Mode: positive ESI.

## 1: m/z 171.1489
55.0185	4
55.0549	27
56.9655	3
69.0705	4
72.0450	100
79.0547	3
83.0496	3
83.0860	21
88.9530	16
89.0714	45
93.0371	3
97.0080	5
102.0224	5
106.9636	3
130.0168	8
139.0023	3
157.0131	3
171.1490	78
Ion C9H19N2O+, likely [M+H]+ of C9H18N2O; structure open. Elutes at 2.7 min.
Candidates for C9H18N2O [M+H]+, with the chance of each: 3-Cyclohexyl-1,1-dimethylurea, CN(C)C(=O)NC1CCCCC1 (37%) | something else (63%)
Peak assignments: m/z 171.1490 C9H19N2O+ precursor | m/z 89.0714 C3H9N2O+ (loss of C6H10) | m/z 83.0860 C6H11+ (loss of C3H8N2O) | m/z 72.0450 C3H6NO+ (loss of C6H13N) | m/z 55.0549 C4H7+ | m/z 55.0185 C3H3O+

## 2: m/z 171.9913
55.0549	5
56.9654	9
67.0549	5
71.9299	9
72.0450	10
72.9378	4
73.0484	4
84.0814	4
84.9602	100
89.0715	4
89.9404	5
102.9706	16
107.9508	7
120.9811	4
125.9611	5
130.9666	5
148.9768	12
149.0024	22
Likely inorganic or metal-containing ion. Elutes at 2.7 min.

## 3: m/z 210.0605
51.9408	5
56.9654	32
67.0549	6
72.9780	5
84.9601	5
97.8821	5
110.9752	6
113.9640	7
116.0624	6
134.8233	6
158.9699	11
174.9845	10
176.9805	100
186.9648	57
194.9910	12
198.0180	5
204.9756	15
The ion is C6H12NO7+. Much of the strong signal is not assigned to this ion. Elutes at 2.7 min.

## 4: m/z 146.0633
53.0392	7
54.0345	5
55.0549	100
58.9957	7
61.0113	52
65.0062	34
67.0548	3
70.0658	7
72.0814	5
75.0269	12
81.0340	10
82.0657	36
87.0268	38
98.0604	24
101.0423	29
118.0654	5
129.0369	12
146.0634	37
[M+H]+ of C6H11NOS; best candidate, uncertain: 5-methylsulfinylpentyl nitrile, C[S+]([O-])CCCCC#N. Class: Sulfoxides. Elutes at 2.7 min.
Candidates for C6H11NOS [M+H]+, with the chance of each: 5-methylsulfinylpentyl nitrile, C[S+]([O-])CCCCC#N (66%) | something else (34%)
Peak assignments: m/z 146.0634 C6H12NOS+ precursor | m/z 129.0369 C6H9OS+ (loss of NH3) | m/z 101.0423 C5H9S+ (loss of CH3NO) | m/z 98.0604 C5H8NO+ (loss of CH4S) | m/z 87.0268 C4H7S+ (loss of C2H5NO) | m/z 82.0657 C5H8N+ (loss of CH4OS) | m/z 81.0340 C5H5O+ (loss of CH7NS) | m/z 75.0269 C3H7S+ (loss of C3H5NO) | m/z 72.0814 C4H10N+ (loss of C2H2OS) | m/z 70.0658 C4H8N+ (loss of C2H4OS) | m/z 65.0062 CH5OS+ (loss of C5H7N) | m/z 61.0113 C2H5S+ (loss of C4H7NO) | m/z 58.9957 C2H3S+ (loss of C4H9NO) | m/z 55.0549 C4H7+ (loss of C2H5NOS) | m/z 54.0345 C3H4N+ (loss of C3H8OS) | m/z 53.0392 C4H5+ (loss of C2H7NOS)

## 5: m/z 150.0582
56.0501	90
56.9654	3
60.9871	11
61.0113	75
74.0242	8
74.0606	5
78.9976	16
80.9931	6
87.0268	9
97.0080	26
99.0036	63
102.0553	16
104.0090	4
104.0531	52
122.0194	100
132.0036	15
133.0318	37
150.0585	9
The ion is C5H12NO2S+. Class: Carboxylic acids and derivatives. Elutes at 2.7 min.
Peak assignments: m/z 150.0585 C5H12NO2S+ precursor | m/z 133.0318 C5H9O2S+ (loss of NH3) | m/z 104.0531 C4H10NS+ (loss of CH2O2) | m/z 102.0553 C4H8NO2+ (loss of CH4S) | m/z 87.0268 C4H7S+ (loss of CH5NO2) | m/z 74.0606 C3H8NO+ (loss of C2H4OS) | m/z 74.0242 C2H4NO2+ (loss of C3H8S) | m/z 61.0113 C2H5S+ (loss of C3H7NO2) | m/z 56.0501 C3H6N+ (loss of C2H6O2S)

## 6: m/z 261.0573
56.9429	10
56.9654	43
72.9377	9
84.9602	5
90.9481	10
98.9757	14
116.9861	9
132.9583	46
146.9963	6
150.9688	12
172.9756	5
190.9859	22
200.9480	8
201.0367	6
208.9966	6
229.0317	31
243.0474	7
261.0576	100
Reads as calcium adduct ion (CaC8H17N2O3S+). Elutes at 2.7 min.

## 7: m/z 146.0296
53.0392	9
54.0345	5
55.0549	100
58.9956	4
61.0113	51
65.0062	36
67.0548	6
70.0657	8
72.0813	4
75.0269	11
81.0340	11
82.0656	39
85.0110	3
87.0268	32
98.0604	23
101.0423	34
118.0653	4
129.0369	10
Fragments with one fitting formula: 55.0549 C4H7+, 53.0392 C4H5+. No confident formula. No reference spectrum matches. Elutes at 2.7 min.

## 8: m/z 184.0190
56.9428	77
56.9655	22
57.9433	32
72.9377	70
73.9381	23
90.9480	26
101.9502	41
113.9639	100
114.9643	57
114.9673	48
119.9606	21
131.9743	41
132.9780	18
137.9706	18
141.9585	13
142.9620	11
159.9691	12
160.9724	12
Best ion formula, uncertain: C6H11KNOS+. This ion alone may not settle the call. Much of the strong signal is not assigned to this ion. Elutes at 2.8 min.

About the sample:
Sample origin: Arabidopsis thaliana
Acquired on: Q Exactive
Treatment: wounding
Method: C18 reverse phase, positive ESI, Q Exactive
Genotype: sulfotransferase 2a mutant
Time: 0 h after wounding
Setting: ambient light
Material: leaves
Extract: methanol-water (1:1)
Project: Athaliana WT mutant 0-6h positive mode
Accession: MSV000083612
